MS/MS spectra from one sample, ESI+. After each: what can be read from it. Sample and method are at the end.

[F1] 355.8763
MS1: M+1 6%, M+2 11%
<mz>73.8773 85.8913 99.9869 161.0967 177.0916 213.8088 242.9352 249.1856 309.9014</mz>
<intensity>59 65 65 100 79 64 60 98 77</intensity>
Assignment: Likely inorganic or metal-containing ion. Retention 503 s. Energy setting: 30.

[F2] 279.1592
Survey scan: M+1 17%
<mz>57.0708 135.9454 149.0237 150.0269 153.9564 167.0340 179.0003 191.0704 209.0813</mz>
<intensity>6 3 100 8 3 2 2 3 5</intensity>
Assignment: [M+H]+ of C16H22O4; a weak lead is Dibutyl phthalate, CCCCOC(=O)c1ccccc1C(=O)OCCCC or something close to it. Likely class: Benzene and substituted derivatives. Retention 506 s. Energy setting: 30.
Assigned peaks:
209.0813 = C11H13O4+ loss of C5H10
149.0237 = C8H5O3+
57.0708 = C4H9+
Ranked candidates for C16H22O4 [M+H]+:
Dibutyl phthalate, CCCCOC(=O)c1ccccc1C(=O)OCCCC, p=55%
Diisobutyl phthalate, CC(C)COC(=O)c1ccccc1C(=O)OCC(C)C, p=11%
other, p=34%

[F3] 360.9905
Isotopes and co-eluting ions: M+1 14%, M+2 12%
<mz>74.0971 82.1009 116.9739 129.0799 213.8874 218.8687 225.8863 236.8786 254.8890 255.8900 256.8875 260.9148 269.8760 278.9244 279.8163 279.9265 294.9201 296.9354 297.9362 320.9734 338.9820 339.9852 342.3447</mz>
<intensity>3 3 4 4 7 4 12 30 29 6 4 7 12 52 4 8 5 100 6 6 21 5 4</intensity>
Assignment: Likely inorganic or metal-containing ion. Retention 507 s. Energy setting: 30.

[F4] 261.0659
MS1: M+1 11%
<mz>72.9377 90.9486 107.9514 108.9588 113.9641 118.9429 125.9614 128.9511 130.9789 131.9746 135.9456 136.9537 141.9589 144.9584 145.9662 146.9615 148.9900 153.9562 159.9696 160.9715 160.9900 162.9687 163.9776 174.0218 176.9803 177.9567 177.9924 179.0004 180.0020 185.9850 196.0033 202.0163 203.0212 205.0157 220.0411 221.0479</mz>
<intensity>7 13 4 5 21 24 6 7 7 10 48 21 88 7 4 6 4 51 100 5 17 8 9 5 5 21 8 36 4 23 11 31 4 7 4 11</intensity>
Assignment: Probably not a sample metabolite as such: iron adduct ion, FeC9H19NO4+. Retention 508 s. Energy setting: 30.

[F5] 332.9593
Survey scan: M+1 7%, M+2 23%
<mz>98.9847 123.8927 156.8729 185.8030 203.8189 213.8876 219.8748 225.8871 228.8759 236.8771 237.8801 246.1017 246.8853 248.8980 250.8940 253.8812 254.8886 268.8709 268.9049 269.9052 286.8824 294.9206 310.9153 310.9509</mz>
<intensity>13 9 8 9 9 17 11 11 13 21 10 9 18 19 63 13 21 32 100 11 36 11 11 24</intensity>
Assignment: Likely inorganic or metal-containing ion. Retention 509 s. Energy setting: 30.

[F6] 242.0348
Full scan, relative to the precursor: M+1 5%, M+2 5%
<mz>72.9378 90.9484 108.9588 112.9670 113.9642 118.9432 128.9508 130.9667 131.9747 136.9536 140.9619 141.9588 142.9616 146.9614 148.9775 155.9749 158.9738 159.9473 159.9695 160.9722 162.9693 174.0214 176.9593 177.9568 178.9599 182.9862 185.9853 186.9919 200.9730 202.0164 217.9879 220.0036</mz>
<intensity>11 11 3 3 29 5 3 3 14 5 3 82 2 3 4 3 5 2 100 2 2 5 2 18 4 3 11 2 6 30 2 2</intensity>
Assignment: Likely inorganic or metal-containing ion. Retention 509 s. Energy setting: 30.

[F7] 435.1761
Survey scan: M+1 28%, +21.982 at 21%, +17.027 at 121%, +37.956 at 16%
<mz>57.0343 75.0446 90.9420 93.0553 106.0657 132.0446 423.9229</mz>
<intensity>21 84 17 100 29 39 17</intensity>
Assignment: Ion formula probably C21H27N2O8+. Retention 511 s. Energy setting: 30.
Assigned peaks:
132.0446 = C8H6NO+
106.0657 = C7H8N+
93.0553 = C3H9O3+
75.0446 = C3H7O2+
57.0343 = C3H5O+
Ranked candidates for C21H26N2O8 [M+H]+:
O=C(Nc1ccc(Cc2ccc(NC(=O)OCC(O)CO)cc2)cc1)OCC(O)CO (in silico), p=18%
other, p=82%

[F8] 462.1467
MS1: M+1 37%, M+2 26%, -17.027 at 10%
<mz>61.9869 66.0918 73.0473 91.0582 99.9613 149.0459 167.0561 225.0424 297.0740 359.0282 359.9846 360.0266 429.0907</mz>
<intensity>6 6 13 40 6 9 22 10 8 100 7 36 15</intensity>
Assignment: Likely siloxane background ion. Retention 513 s. Energy setting: 30.

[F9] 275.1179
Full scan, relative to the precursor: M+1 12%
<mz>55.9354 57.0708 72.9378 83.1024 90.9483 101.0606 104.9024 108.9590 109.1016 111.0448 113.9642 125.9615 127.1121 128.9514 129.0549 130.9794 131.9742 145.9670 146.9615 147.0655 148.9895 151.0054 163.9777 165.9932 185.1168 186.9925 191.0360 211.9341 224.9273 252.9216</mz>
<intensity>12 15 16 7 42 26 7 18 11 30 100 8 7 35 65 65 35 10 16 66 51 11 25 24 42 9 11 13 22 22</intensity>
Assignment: Probably not a sample metabolite as such: iron adduct ion, FeC11H25NO3+. Retention 513 s. Energy setting: 30.

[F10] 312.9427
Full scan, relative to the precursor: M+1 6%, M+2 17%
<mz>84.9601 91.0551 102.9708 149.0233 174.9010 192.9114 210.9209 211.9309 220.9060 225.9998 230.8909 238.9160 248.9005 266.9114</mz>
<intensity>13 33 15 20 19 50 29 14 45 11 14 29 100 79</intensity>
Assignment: Likely inorganic or metal-containing ion. Retention 517 s. Energy setting: 30.

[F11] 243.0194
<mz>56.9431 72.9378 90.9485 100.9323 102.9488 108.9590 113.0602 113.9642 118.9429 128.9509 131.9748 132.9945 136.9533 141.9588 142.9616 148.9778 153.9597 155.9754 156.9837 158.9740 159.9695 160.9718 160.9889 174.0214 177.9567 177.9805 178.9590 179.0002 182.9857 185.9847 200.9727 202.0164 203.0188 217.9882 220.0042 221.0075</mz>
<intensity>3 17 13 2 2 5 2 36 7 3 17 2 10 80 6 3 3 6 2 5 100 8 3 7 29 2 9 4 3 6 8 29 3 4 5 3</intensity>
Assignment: Likely inorganic or metal-containing ion. Retention 517 s. Energy setting: 30.

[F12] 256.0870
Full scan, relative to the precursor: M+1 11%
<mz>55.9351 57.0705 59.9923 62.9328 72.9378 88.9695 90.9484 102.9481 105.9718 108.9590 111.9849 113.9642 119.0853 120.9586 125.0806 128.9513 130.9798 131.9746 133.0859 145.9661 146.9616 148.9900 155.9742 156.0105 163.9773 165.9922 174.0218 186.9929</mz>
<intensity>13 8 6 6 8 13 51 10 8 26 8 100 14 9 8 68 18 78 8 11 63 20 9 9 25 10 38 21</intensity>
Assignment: Probably not a sample metabolite as such: iron adduct ion, FeC10H20N2O2+. Retention 517 s. Energy setting: 30.

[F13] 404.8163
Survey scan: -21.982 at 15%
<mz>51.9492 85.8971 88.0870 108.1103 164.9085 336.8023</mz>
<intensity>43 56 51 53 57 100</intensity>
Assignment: Likely inorganic or metal-containing ion. Retention 520 s. Energy setting: 30.

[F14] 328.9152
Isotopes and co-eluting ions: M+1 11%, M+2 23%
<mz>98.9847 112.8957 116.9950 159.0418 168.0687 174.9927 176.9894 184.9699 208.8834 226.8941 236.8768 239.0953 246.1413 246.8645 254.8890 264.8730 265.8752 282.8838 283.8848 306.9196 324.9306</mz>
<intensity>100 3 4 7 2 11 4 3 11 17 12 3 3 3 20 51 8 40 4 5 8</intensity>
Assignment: Likely inorganic or metal-containing ion. Retention 522 s. Energy setting: 30.

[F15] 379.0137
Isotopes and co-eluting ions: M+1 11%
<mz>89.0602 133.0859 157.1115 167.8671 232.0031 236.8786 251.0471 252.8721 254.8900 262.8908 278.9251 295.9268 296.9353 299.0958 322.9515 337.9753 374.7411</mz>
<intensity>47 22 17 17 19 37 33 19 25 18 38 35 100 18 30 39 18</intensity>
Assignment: Likely inorganic or metal-containing ion. Retention 522 s. Energy setting: 30.

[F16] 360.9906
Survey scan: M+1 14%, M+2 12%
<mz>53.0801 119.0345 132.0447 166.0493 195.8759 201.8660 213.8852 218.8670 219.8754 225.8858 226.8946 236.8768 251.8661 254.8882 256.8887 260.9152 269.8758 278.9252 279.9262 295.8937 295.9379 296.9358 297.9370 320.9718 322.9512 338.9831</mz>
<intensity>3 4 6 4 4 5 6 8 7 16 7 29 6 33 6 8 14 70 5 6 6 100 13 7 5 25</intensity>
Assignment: Likely inorganic or metal-containing ion. Retention 524 s. Energy setting: 30.

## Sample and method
Study organism: Reticulitermes speratus
Instrument: Q Exactive
This injection: tissue: Queen food; organism: Reticulitermes speratus; isolate: QF_MT548
Repository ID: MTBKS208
